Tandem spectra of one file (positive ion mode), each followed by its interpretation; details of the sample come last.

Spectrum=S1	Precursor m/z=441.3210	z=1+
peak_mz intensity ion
57.0336 111 C3H5O+
57.0700 71 C4H9+
67.0543 123 C5H7+
69.0699 221 C5H9+
81.0699 244 C6H9+
82.0732 92
83.0855 253 C6H11+
84.0889 101
95.0855 313 C7H11+
96.0888 126
97.1012 201 C7H13+
98.1046 117
109.1012 194 C8H13+
110.1045 121
111.1168 84 C8H15+
117.0546 136 C5H9O3+
121.1012 162 C9H13+
122.1047 85
123.1169 78 C9H15+
135.1169 127 C10H15+
136.1205 92
149.0447 81 C5H9O5+
149.1324 101 C11H17+
159.0651 1000 C7H11O4+
160.0686 686
161.0699 463
195.1380 256 C12H19O2+
221.0844 169
239.0949 136
248.2455 68
249.2488 81
265.2525 141 C18H33O+
266.2557 154
267.2591 218
382.3030 83
383.3063 500
//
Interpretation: C25H45O6+; most likely C25H44O6 as [M+H]+. No structure assigned. Class: Glycerolipids. Eluted at 16.8 min.

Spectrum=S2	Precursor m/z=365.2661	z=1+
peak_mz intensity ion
57.0698 58 C4H9+
81.0695 53 C6H9+
83.0101 88 C2H4NaO2+
95.0852 49 C7H11+
100.8921 49
109.1012 73 C8H13+
152.8372 52
153.0195 44
305.2439 153 C18H34NaO2+ (loss of C2H4O2)
309.1968 174
365.2651 1000 C20H38NaO4+ precursor
//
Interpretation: Ion formula C20H38NaO4+; adduct and structure open. A better scan would help confirm this. Eluted at 16.8 min.

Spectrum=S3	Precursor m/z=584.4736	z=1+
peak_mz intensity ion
71.0855 63 C5H11+
83.0604 38
85.1012 22
87.0441 56 C4H7O2+
89.0596 1000 C4H9O2+
92.9014 22
97.1013 26
117.0911 36
125.8592 21
131.0696 24
133.0858 950 C6H13O3+
177.1120 267 C8H17O4+
221.1385 61 C10H21O5+
283.1757 40
327.2021 27
371.2286 228
//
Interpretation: Tentatively CCCCCCCCCCCCCCOCCOCCOCCOCCOCCOCCOCCOCCO or a related isomer (C30H62O9, [M+NH4]+). Class: Organooxygen compounds. Eluted at 16.8 min.
Possible structures for C30H62O9 [M+NH4]+ (probability): CCCCCCCCCCCCCCOCCOCCOCCOCCOCCOCCOCCOCCO 0.60; none of these 0.40

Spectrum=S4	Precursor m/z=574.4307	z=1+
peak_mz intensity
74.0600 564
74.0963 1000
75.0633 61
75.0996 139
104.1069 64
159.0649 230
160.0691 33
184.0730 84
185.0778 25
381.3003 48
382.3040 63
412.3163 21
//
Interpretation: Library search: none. No formula scored well. Low-mass fragments fit 159.0649 C7H11O4+, 104.1069 C5H14NO+, 74.0963 C4H12N+, 74.0600 C3H8NO+. Eluted at 16.9 min.

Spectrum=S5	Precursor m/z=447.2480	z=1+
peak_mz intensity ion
63.9531 50
66.9094 51
71.0855 105 C5H11+
73.0465 110
76.0904 50
85.1008 68 C6H13+
91.0573 81
99.0439 73 C5H7O2+
133.0641 84 C9H9O+
148.9969 1000 C2H7NaO4P+
149.0229 464 C8H5O3+
149.9999 166
150.0262 110
297.9561 53
300.2611 321
304.9991 70
344.0127 81
350.9237 68
//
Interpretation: Best ion formula, uncertain: C20H41NaO7P+. Class: Glycerophospholipids. Eluted at 16.8 min.

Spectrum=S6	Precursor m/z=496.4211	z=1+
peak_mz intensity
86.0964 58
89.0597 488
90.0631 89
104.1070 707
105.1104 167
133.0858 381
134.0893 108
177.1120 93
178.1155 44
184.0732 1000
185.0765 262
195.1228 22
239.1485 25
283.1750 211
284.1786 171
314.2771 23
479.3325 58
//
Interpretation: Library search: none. No formula scored well. Low-mass fragments fit 133.0858 C6H13O3+, 104.1070 C5H14NO+, 89.0597 C4H9O2+, 86.0964 C5H12N+. Commonly read as 133.0858 (polyethylene glycol unit), 104.1070 (choline), 89.0597 (polyethylene glycol unit), though other structures fit. Eluted at 16.8 min.

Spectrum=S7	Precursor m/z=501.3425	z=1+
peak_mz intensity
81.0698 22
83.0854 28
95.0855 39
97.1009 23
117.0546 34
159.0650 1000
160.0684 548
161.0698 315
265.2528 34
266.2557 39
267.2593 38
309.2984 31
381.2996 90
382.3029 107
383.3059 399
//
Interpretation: Tentatively CCCCCCCC(CCCCCCCCCC(=O)OCC(COC(C)=O)OC(C)=O)OC(C)=O or a related isomer (C27H48O8, [M+H]+). Some main peaks are unassigned, so the spectrum may be mixed. Eluted at 16.9 min.

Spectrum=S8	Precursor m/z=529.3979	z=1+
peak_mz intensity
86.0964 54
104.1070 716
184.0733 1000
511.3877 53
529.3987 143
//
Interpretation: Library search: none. Tentative formulas, best first: C25H58N2O7P+ (score 0.81, explains 92%); C30H54N2NaO4+ (score 0.11, explains 92%). If C25H58N2O7P+: peaks explained: 184.0733 C5H15NO4P+, 104.1070 C5H14NO+, 86.0964 C5H12N+. Eluted at 16.8 min.

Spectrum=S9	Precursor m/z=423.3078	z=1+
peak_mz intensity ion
62.0598 158
69.0698 119 C5H9+
89.0593 158
99.0436 1000 C5H7O2+
133.0851 193
239.1484 175
283.2618 164 C18H35O2+
300.2901 246
364.2897 634
//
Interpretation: C23H44NaO5+; most likely C23H44O5 as [M+Na]+. No structure assigned. A better scan would help confirm this. Eluted at 16.7 min.

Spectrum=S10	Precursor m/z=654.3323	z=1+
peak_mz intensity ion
178.1051 27
184.0744 69 C12H10NO+
239.0454 30
337.0254 49 C18H10O5P+
393.0865 84 C15H23O8P2+
407.9984 37
462.1750 41
492.6768 32
525.1804 314 C25H35O8P2+
581.2421 1000 C29H43O8P2+ (loss of C4H11N)
637.3041 571 C33H51O8P2+ (loss of NH3)
//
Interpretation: Best ion formula, uncertain: C33H54NO8P2+. Eluted at 16.7 min.
Possible structures for C33H50O8P2 [M+NH4]+ (probability): CC(C)(C)c1ccc(OP2(=O)OCC3(CO2)COP(=O)(Oc2ccc(C(C)(C)C)cc2C(C)(C)C)OC3)c(C(C)(C)C)c1 0.29; none of these 0.71

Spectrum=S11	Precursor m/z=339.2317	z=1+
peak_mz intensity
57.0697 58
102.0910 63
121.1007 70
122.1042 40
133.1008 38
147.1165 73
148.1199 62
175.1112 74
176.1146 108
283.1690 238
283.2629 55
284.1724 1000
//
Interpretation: Best ion formula, uncertain: C23H31O2+. A better scan would help confirm this. Some main peaks are unassigned, so the spectrum may be mixed. Eluted at 16.8 min.

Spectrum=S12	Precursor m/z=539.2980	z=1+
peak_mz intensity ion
69.0696 32 C5H9+
75.8906 28
83.8647 26
107.0484 119 C7H7O+
131.0850 30 C10H11+
133.0648 26 C9H9O+
159.0797 285 C11H11O+
175.0141 67
286.2731 270
299.0596 36
300.0598 51
301.0586 46
302.0589 52
343.2029 28 C20H32KO2+
539.2972 1000 C27H48KO8+ precursor
//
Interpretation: Tentatively 2,3-diacetyloxypropyl 10-acetyloxyoctadecanoate, CCCCCCCCC(CCCCCCCCC(=O)OCC(COC(C)=O)OC(C)=O)OC(C)=O or a related isomer (C27H48O8, [M+K]+). This ion alone may not settle the call. Eluted at 16.8 min.

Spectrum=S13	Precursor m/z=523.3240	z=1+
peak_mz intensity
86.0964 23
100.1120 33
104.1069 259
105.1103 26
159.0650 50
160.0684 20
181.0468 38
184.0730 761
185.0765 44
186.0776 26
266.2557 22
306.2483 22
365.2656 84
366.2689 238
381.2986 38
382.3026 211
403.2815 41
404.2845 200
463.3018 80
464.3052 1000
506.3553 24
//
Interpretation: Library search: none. No formula scored well. Mass differences fit C2H8NO4P to 382.3026. Low-mass fragments fit 104.1069 C5H14NO+. Commonly read as 104.1069 (choline), though other structures fit. Eluted at 16.8 min.

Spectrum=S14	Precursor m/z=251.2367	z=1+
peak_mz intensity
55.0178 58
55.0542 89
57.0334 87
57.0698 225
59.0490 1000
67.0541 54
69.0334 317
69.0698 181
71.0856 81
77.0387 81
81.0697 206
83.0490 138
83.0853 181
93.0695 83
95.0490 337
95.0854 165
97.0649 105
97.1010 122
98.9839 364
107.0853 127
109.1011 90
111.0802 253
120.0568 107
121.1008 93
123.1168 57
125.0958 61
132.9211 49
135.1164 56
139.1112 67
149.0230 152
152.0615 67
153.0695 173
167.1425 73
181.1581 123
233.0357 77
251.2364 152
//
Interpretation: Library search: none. No formula scored well. Low-mass fragments fit 167.1425 C11H19O+, 139.1112 C9H15O+, 135.1164 C10H15+, 125.0958 C8H13O+, 123.1168 C9H15+, 121.1008 C9H13+, 111.0802 C7H11O+, 109.1011 C8H13+, 107.0853 C8H11+, 97.1010 C7H13+, 97.0649 C6H9O+, 95.0854 C7H11+, 95.0490 C6H7O+, 93.0695 C7H9+, 83.0853 C6H11+, 83.0490 C5H7O+, 81.0697 C6H9+, 71.0856 C5H11+, 69.0698 C5H9+, 69.0334 C4H5O+, 67.0541 C5H7+, 59.0490 C3H7O+, 57.0698 C4H9+, 57.0334 C3H5O+, 55.0542 C4H7+, 55.0178 C3H3O+. Eluted at 16.8 min.

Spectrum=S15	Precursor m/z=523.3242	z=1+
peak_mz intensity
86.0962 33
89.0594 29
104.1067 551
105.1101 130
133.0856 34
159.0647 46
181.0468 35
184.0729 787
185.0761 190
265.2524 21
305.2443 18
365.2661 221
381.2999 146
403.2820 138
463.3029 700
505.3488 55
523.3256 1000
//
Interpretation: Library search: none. No formula scored well. Mass differences fit C2H4O2 to 463.3029. Low-mass fragments fit 159.0647 C7H11O4+, 104.1067 C5H14NO+. Commonly read as 104.1067 (choline), though other structures fit. Eluted at 16.8 min.

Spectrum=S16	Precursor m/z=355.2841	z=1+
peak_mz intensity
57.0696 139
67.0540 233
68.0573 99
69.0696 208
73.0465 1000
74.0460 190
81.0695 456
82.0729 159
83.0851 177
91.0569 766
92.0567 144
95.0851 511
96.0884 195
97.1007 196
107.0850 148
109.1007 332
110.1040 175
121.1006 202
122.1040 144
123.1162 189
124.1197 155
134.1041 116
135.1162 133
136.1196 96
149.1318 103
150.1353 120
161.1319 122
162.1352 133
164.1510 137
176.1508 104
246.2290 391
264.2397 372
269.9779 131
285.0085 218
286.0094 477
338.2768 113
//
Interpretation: Ion formula C21H39O4+; adduct and structure open. Some main peaks are unassigned, so the spectrum may be mixed. Eluted at 16.8 min.

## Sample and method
Species: Homo sapiens
Instrument: Orbitrap Eclipse
This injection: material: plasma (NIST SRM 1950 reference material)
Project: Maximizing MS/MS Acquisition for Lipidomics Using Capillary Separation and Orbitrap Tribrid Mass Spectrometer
